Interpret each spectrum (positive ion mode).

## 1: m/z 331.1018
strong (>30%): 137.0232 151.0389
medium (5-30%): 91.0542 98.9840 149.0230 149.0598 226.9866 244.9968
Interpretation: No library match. No formula scored well. Neutral losses: C6H12O6 to 151.0389. Fragments with one fitting formula: 91.0542 C7H7+. Observed at 2.5 min.

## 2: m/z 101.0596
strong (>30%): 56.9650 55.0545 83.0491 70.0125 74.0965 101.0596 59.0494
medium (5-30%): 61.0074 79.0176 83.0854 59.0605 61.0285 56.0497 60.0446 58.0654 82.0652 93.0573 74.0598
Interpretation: C5H9O2+; most likely C5H8O2 as [M+H]+. No structure assigned. Observed at 2.4 min.

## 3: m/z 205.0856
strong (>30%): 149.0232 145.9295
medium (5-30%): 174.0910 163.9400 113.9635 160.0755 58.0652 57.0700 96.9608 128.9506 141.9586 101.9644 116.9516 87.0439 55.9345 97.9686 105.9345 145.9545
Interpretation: Best ion formula, uncertain: C12H13O3+. Some main peaks are unassigned, so the spectrum may be mixed. Observed at 2.4 min.

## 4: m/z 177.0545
strong (>30%): 149.0232 [C8H5O3+ loss of C2H4]
medium (5-30%): 118.0318 113.9636 75.0260 128.9506 96.9609 159.9460 150.0268 81.0334 [C5H5O+ loss of C5H4O2] 141.9586 120.0807 117.9350
weak (<5%): 135.9261 136.0423 114.9714 145.0840 97.9685 92.0527
Interpretation: Likely Monoethyl phthalate, CCOC(=O)c1ccccc1C(=O)O or a close isomer (C10H10O4, [M+H-H2O]+). Estimated probability 0.75. Observed at 2.4 min.
Chance of each structure for C10H10O4 [M+H-H2O]+: Monoethyl phthalate, CCOC(=O)c1ccccc1C(=O)O (0.25) | other (0.75)

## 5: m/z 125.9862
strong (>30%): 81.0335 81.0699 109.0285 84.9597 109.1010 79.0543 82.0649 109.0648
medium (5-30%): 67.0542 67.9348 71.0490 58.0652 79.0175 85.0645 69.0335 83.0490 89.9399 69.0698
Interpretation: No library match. No formula scored well. Fragments with one fitting formula: 79.0175 C5H3O+. Observed at 2.5 min.

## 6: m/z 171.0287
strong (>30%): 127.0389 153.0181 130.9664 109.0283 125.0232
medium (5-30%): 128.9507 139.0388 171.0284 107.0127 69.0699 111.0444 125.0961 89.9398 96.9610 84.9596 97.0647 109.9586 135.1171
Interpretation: Tentatively Gallic acid, O=C(O)c1cc(O)c(O)c(O)c1 or a related isomer (C7H6O5, [M+H]+). Observed at 2.4 min.

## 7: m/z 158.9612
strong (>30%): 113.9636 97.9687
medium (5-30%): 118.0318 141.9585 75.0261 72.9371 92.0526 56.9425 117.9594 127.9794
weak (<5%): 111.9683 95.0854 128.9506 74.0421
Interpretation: Likely inorganic or metal-containing ion. Estimated probability 0.80. Observed at 2.5 min.

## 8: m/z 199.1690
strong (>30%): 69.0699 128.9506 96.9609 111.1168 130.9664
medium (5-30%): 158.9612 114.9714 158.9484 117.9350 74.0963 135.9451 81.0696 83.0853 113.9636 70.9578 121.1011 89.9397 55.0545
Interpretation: C12H23O2+; most likely C12H22O2 as [M+H]+. No structure assigned. Some main peaks are unassigned, so the spectrum may be mixed. Observed at 2.5 min.

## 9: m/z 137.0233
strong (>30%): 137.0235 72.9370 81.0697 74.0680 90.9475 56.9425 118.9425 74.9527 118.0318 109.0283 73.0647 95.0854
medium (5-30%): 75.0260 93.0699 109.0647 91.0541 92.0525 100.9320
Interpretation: Best ion formula, uncertain: C7H5O3+. Some main peaks are unassigned, so the spectrum may be mixed. Observed at 2.4 min.

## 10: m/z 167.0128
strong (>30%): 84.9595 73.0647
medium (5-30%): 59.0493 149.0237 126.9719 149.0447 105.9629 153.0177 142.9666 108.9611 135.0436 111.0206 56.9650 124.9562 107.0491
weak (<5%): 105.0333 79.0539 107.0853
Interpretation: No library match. No formula scored well. Observed at 2.5 min.

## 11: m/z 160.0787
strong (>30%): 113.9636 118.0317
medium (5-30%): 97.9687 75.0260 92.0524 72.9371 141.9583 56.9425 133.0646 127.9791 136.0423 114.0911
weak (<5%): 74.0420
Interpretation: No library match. No formula scored well. Neutral losses: C3H6 to 118.0317. Fragments with one fitting formula: 114.0911 C6H12NO+. Observed at 2.4 min.

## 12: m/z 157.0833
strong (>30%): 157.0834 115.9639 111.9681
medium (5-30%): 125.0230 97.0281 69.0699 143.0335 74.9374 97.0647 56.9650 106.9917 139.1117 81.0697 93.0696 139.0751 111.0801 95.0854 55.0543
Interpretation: Best ion formula, uncertain: C6H14NaO3+. This scan alone may not settle the call. Some main peaks are unassigned, so the spectrum may be mixed. Observed at 2.5 min.

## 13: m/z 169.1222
strong (>30%): 128.9507 107.0855 [C8H11+ loss of C2H6O2] 93.0698 [C7H9+ loss of C3H8O2] 137.0234 123.1167 [C9H15+ loss of CH2O2] 133.1011 [C10H13+ loss of 2 H2O] 151.0391
medium (5-30%): 96.9608 109.1012 [C8H13+ loss of C2H4O2] 81.0700 [C6H9+ loss of C4H8O2] 151.1116 [C10H15O+ loss of H2O] 109.0284 123.0073 107.9601 95.0854 [C7H11+ loss of C3H6O2] 109.0647 [C7H9O+ loss of C3H8O] 141.0544 111.0804 [C7H11O+ loss of C3H6O]
Interpretation: C10H17O2+; most likely C10H16O2 as [M+H]+. No structure assigned. Estimated probability 0.92. Observed at 2.5 min.

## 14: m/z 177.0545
strong (>30%): 149.0233 [C8H5O3+ loss of C2H4]
medium (5-30%): 118.0319 113.9636 75.0261 128.9506 96.9609 141.9585 120.0808 81.0334 [C5H5O+ loss of C5H4O2] 159.9462 150.0266
weak (<5%): 97.9688 117.9347 135.9454 92.0527 130.9662 114.9714 136.0424
Interpretation: Tentatively Monoethyl phthalate, CCOC(=O)c1ccccc1C(=O)O (C10H10O4, [M+H-H2O]+). Estimated probability 0.50. Observed at 2.6 min.
Chance of each structure for C10H10O4 [M+H-H2O]+: Monoethyl phthalate, CCOC(=O)c1ccccc1C(=O)O (0.50) | other (0.50)

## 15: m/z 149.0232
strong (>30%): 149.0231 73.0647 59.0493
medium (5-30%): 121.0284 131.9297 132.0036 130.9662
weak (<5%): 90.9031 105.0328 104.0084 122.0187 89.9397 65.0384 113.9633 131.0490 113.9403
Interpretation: Best ion formula, uncertain: C8H5O3+. May be an in-source fragment. Observed at 2.4 min.

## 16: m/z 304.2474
strong (>30%): 111.1166 [C8H15+] 69.0699 [C5H9+] 286.2188
medium (5-30%): 75.0259 153.0542 190.8716 137.0234 137.0595 [C8H9O2+] 287.2231 208.8819 199.1694 [C12H23O2+] 242.2307
weak (<5%): 209.0801 172.9519 153.0183 79.8972 219.9903 201.9129
Interpretation: Tentatively 2,2,4-Trimethyl-1,3-pentadienol diisobutyrate, CC(C)C(=O)OCC(C)(C)C(OC(=O)C(C)C)C(C)C (C16H30O4, [M+NH4]+). Estimated probability 0.65. Observed at 2.3 min.
Chance of each structure for C16H30O4 [M+NH4]+: 2,2,4-Trimethyl-1,3-pentadienol diisobutyrate, CC(C)C(=O)OCC(C)(C)C(OC(=O)C(C)C)C(C)C (0.65) | other (0.35)

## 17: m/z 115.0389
strong (>30%): 115.0388 [C5H7O3+ (precursor)] 55.0181 [C3H3O+ loss of C2H4O2] 75.0260
medium (5-30%): 83.0126 [C4H3O2+ loss of CH4O] 69.0699 88.0755 97.0647 70.0652 87.0441 [C4H7O2+ loss of CO] 79.0540 73.0646 56.9648 96.0805
weak (<5%): 69.0333 [C4H5O+ loss of CH2O2] 57.0335 [C3H5O+ loss of C2H2O2]
Interpretation: Best ion formula, uncertain: C5H7O3+. Estimated probability 0.61. Observed at 2.4 min.

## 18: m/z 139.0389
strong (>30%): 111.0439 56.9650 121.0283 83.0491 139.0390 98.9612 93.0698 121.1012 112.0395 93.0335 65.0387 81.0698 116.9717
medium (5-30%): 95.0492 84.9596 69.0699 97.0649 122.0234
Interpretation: Composition C7H7O3+; not identified further. Observed at 2.4 min.

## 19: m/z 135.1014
strong (>30%): 73.0647 [C4H9O+ loss of C2H6O2]
medium (5-30%): 89.0595 [C4H9O2+ loss of C2H6O]
weak (<5%): 74.0680 117.0909 [C6H13O2+ loss of H2O] 118.0318
Interpretation: [M+H]+ of C6H14O3, probably 2-(2-Ethoxyethoxy)ethanol, CCOCCOCCO. Estimated probability 0.80. Observed at 2.5 min.
Chance of each structure for C6H14O3 [M+H]+: 2-(2-Ethoxyethoxy)ethanol, CCOCCOCCO (0.80) | other (0.20)

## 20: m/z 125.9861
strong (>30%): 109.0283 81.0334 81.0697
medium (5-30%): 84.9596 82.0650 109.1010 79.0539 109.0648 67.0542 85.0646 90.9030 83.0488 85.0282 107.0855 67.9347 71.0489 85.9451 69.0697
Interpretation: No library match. No formula scored well. Observed at 2.4 min.

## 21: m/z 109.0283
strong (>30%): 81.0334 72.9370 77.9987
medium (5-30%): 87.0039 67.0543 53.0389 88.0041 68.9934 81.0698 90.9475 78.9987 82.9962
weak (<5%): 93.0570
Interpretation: Composition C6H5O2+; not identified further. May be an in-source fragment. Observed at 2.5 min.

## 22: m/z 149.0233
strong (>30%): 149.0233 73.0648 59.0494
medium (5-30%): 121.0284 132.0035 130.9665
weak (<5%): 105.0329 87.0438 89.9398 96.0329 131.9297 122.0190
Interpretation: Best ion formula, uncertain: C8H5O3+. May be an in-source fragment. Some main peaks are unassigned, so the spectrum may be mixed. Observed at 2.5 min.

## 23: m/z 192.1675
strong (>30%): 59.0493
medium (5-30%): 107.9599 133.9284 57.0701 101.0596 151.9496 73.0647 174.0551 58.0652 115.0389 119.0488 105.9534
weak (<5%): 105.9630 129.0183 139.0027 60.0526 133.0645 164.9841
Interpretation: C10H23O3+; most likely C10H22O3 as [M+H]+. No structure assigned. What was isolated is the M+1 isotope of that ion. Estimated probability 0.88. Observed at 2.3 min.

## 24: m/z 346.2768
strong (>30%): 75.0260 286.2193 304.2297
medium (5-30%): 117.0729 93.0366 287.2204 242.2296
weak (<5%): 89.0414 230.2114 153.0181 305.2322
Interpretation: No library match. Formula candidates: C19H40NO2S+, score 0.35. Neutral losses: C3H6 to 304.2297. Observed at 2.5 min.

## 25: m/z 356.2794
strong (>30%): 161.0959 [C11H13O+] 249.1847 177.0909 [C11H13O2+] 176.1193 [C12H16O+•]
medium (5-30%): 118.0776 [C9H10+•] 73.0468 250.1890 175.1117 [C12H15O+] 160.1247
weak (<5%): 159.0804 133.1013
Interpretation: Tentatively 1,4-bis(2-tert-butylperoxypropan-2-yl)benzene, CC(C)(C)OOC(C)(C)c1ccc(C(C)(C)OOC(C)(C)C)cc1 (C20H34O4, [M+NH4]+). Estimated probability 0.57. Observed at 2.6 min.
Chance of each structure for C20H34O4 [M+NH4]+: 1,4-bis(2-tert-butylperoxypropan-2-yl)benzene, CC(C)(C)OOC(C)(C)c1ccc(C(C)(C)OOC(C)(C)C)cc1 (0.57) | other (0.43)

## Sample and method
The study covers: Aspergillaceae sp., Meruliaceae sp.
MS platform: Q Exactive Plus
Extract: 50/50 methanol/water
Material: unwetted wood shavings
Dataset: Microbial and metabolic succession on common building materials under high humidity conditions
